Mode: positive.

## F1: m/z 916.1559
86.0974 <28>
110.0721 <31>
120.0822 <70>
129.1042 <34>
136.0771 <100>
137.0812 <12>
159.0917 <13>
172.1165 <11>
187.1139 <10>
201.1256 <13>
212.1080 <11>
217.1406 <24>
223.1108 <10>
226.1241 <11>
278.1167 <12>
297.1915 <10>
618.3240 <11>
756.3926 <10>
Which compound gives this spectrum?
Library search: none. No confident formula. Fragments with one fitting formula: 129.1042 C6H13N2O+, 120.0822 C8H10N+, 86.0974 C5H12N+. Commonly read as 120.0822 (phenylalanine immonium), 86.0974 (leucine or isoleucine immonium), though other structures fit. Retention 4.6 min.

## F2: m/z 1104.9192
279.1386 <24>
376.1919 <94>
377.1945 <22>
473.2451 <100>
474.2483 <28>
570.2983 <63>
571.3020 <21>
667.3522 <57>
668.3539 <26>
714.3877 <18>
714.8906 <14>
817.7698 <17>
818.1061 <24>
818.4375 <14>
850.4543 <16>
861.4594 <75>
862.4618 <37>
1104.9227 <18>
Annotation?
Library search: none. No confident formula. Retention 4.3 min.

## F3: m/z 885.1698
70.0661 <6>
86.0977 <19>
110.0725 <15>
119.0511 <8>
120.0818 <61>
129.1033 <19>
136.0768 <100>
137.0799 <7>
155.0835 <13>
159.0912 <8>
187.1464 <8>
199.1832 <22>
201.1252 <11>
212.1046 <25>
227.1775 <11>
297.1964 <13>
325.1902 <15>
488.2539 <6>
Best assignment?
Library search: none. No confident formula. Fragments with one fitting formula: 120.0818 C8H10N+, 86.0977 C5H12N+, 70.0661 C4H8N+. Commonly read as 120.0818 (phenylalanine immonium), 86.0977 (leucine or isoleucine immonium), though other structures fit. Retention 4.7 min.

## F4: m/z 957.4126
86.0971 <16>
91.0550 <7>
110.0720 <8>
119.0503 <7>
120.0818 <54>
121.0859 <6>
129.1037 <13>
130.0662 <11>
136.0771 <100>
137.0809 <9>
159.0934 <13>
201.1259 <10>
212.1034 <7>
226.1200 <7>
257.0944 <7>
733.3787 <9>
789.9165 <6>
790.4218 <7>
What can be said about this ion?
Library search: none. No confident formula. Fragments with one fitting formula: 130.0662 C9H8N+, 120.0818 C8H10N+, 91.0550 C7H7+, 86.0971 C5H12N+. Commonly read as 120.0818 (phenylalanine immonium), 86.0971 (leucine or isoleucine immonium), though other structures fit. Retention 4.8 min.

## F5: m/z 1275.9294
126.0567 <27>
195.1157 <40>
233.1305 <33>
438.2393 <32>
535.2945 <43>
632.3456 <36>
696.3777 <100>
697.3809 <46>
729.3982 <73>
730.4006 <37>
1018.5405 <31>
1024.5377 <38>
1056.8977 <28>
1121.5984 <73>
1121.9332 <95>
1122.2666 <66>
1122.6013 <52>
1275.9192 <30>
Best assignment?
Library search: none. No confident formula. Fragments with one fitting formula: 126.0567 C6H8NO2+. Retention 4.6 min.

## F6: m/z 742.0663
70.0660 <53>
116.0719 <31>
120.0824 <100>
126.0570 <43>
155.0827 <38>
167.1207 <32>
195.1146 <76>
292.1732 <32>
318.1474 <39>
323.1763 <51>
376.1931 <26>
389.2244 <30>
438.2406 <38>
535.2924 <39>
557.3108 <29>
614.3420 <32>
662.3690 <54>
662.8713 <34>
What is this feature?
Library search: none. No confident formula. Fragments with one fitting formula: 126.0570 C6H8NO2+, 116.0719 C5H10NO2+, 70.0660 C4H8N+. Commonly read as 70.0660 (proline immonium), though other structures fit. Retention 4.4 min.

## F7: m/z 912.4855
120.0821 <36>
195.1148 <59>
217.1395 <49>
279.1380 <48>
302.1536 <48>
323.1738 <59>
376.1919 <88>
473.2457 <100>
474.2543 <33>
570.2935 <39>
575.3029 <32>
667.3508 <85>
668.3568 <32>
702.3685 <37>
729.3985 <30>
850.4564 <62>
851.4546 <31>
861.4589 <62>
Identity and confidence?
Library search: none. No confident formula. Fragments with one fitting formula: 120.0821 C8H10N+. Commonly read as 120.0821 (phenylalanine immonium), though other structures fit. Retention 4.5 min.

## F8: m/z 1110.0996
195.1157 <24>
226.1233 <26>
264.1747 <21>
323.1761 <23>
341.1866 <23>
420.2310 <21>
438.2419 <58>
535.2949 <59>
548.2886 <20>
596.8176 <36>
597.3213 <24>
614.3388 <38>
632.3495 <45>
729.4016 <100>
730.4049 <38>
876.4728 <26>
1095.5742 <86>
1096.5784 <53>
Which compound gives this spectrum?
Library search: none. No confident formula. Retention 4.4 min.

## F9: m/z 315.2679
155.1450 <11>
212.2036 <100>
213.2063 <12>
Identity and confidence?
Tentatively 2-[3-(decanoylamino)propyl-dimethylazaniumyl]acetate, CCCCCCCCCC(=O)NCCC[N+](C)(C)CC(=O)[O-] (C17H34N2O3, [M+H]+). Confidence 0.54. Retention 4.6 min.
Peak assignments: 212.2036 C13H26NO+; 155.1450 C10H19O+
Structure candidates for C17H34N2O3 [M+H]+, most likely first: 2-[3-(decanoylamino)propyl-dimethylazaniumyl]acetate, CCCCCCCCCC(=O)NCCC[N+](C)(C)CC(=O)[O-] 0.54; something else 0.46

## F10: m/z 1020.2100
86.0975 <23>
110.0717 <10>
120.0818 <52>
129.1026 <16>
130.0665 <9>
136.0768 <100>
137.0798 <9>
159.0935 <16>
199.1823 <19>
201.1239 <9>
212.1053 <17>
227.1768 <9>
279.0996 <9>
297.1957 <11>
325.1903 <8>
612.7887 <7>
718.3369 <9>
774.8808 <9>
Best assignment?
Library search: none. No confident formula. Fragments with one fitting formula: 130.0665 C9H8N+, 120.0818 C8H10N+, 86.0975 C5H12N+. Commonly read as 120.0818 (phenylalanine immonium), 86.0975 (leucine or isoleucine immonium), though other structures fit. Retention 4.9 min.

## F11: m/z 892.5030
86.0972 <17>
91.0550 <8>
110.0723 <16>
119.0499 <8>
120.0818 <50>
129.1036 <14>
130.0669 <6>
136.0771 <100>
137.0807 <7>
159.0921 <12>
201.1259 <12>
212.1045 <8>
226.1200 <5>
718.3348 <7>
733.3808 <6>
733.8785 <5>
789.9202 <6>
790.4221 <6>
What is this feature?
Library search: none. No confident formula. Fragments with one fitting formula: 120.0818 C8H10N+, 91.0550 C7H7+, 86.0972 C5H12N+. Commonly read as 120.0818 (phenylalanine immonium), 86.0972 (leucine or isoleucine immonium), though other structures fit. Retention 4.8 min.

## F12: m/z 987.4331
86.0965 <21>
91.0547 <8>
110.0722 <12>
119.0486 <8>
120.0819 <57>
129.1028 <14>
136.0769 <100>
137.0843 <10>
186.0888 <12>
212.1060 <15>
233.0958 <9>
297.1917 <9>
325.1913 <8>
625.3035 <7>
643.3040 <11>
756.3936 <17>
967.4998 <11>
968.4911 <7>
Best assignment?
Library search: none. No confident formula. Fragments with one fitting formula: 120.0819 C8H10N+, 91.0547 C7H7+, 86.0965 C5H12N+. Commonly read as 120.0819 (phenylalanine immonium), 86.0965 (leucine or isoleucine immonium), though other structures fit. Retention 4.8 min.

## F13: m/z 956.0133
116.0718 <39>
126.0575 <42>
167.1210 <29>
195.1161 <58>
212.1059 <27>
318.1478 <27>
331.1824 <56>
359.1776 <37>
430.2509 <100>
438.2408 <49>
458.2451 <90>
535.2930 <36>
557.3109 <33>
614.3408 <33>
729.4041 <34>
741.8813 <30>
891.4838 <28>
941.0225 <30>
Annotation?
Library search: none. No confident formula. Fragments with one fitting formula: 116.0718 C5H10NO2+. Retention 4.3 min.

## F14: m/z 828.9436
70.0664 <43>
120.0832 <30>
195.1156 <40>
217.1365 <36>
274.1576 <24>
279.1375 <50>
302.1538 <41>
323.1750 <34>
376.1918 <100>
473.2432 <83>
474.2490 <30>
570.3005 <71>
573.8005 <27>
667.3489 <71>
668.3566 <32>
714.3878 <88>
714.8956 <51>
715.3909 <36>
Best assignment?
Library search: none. No confident formula. Fragments with one fitting formula: 70.0664 C4H8N+. Commonly read as 70.0664 (proline immonium), though other structures fit. Retention 4.3 min.

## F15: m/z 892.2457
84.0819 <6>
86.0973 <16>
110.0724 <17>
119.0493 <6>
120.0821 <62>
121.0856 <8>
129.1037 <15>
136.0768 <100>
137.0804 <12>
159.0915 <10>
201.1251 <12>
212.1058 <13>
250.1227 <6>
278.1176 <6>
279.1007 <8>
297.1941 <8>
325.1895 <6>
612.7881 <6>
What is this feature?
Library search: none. No confident formula. Fragments with one fitting formula: 120.0821 C8H10N+, 86.0973 C5H12N+, 84.0819 C5H10N+. Commonly read as 120.0821 (phenylalanine immonium), 86.0973 (leucine or isoleucine immonium), though other structures fit. Retention 4.7 min.

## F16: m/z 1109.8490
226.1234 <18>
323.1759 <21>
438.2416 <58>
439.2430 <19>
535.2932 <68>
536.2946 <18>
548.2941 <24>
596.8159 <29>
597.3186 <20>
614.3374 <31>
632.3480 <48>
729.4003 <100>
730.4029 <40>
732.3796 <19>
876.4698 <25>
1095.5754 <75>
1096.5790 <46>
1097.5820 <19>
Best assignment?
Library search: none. No confident formula. Retention 4.4 min.

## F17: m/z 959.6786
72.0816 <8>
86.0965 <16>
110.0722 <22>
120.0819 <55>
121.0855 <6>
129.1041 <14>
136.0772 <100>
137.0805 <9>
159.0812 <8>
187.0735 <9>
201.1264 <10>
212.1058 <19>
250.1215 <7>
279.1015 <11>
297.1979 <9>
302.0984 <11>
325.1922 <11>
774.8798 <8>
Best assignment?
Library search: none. No confident formula. Fragments with one fitting formula: 129.1041 C6H13N2O+, 120.0819 C8H10N+, 86.0965 C5H12N+, 72.0816 C4H10N+. Commonly read as 120.0819 (phenylalanine immonium), 86.0965 (leucine or isoleucine immonium), though other structures fit. Retention 4.7 min.

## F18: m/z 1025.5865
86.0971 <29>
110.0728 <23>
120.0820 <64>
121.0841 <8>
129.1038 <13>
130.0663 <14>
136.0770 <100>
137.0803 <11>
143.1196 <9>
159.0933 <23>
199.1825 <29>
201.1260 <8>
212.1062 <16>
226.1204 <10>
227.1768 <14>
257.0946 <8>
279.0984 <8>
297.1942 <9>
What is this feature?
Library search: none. No confident formula. Fragments with one fitting formula: 143.1196 C7H15N2O+, 130.0663 C9H8N+, 120.0820 C8H10N+, 86.0971 C5H12N+. Commonly read as 120.0820 (phenylalanine immonium), 86.0971 (leucine or isoleucine immonium), though other structures fit. Retention 4.8 min.

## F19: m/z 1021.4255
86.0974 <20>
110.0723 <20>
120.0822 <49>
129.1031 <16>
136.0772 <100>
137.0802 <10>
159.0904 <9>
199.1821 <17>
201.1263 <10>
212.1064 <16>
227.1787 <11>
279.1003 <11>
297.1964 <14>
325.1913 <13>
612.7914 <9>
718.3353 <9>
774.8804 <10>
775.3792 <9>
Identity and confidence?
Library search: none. No confident formula. Fragments with one fitting formula: 120.0822 C8H10N+, 86.0974 C5H12N+. Commonly read as 120.0822 (phenylalanine immonium), 86.0974 (leucine or isoleucine immonium), though other structures fit. Retention 4.8 min.

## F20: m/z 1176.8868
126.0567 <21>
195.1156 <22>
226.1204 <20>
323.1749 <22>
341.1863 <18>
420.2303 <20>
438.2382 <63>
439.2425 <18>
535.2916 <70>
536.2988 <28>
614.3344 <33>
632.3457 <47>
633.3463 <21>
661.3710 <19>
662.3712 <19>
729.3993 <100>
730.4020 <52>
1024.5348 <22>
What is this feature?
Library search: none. No confident formula. Fragments with one fitting formula: 126.0567 C6H8NO2+. Retention 4.5 min.

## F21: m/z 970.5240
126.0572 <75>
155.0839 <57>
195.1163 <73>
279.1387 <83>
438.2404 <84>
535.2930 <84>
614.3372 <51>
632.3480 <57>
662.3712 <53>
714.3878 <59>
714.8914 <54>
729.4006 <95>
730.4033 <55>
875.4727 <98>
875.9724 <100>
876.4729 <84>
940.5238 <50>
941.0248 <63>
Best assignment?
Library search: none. No confident formula. Retention 4.4 min.

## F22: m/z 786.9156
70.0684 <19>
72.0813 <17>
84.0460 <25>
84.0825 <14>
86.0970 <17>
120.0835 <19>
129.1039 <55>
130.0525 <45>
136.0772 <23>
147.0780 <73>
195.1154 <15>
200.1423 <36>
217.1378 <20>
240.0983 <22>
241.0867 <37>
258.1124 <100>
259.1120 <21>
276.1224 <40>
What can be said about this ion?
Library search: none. No confident formula. Fragments with one fitting formula: 129.1039 C6H13N2O+, 86.0970 C5H12N+, 84.0825 C5H10N+, 84.0460 C4H6NO+, 72.0813 C4H10N+. Commonly read as 86.0970 (leucine or isoleucine immonium), 84.0460 (glutamate or glutamine fragment), though other structures fit. Retention 4.4 min.

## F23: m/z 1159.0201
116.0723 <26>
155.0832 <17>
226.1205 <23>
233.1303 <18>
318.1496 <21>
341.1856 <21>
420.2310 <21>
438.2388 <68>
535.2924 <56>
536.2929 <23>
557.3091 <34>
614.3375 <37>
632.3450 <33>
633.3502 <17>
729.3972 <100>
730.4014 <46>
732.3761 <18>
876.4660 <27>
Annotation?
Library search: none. No confident formula. Fragments with one fitting formula: 116.0723 C5H10NO2+. Retention 4.5 min.

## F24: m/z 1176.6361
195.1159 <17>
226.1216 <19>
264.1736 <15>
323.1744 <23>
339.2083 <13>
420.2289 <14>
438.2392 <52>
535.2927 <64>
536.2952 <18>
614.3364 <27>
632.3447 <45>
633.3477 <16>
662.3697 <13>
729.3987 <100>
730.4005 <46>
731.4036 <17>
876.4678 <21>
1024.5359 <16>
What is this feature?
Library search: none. No confident formula. Retention 4.5 min.

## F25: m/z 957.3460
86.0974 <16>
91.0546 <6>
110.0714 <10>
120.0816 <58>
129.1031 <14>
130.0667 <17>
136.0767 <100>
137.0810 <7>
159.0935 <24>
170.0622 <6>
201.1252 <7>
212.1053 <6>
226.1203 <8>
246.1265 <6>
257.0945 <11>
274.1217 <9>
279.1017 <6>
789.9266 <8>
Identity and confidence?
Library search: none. No confident formula. Fragments with one fitting formula: 120.0816 C8H10N+, 86.0974 C5H12N+. Commonly read as 120.0816 (phenylalanine immonium), 86.0974 (leucine or isoleucine immonium), though other structures fit. Retention 4.9 min.

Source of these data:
Organism: Homo sapiens
Acquired on: maXis
Preparation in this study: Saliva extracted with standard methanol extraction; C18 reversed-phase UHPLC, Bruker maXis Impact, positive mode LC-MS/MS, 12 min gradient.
Material: saliva
Extract: methanol
Time: time point 1
Method: Vials
Title: SEED - Saliva Metabolomics
Accession: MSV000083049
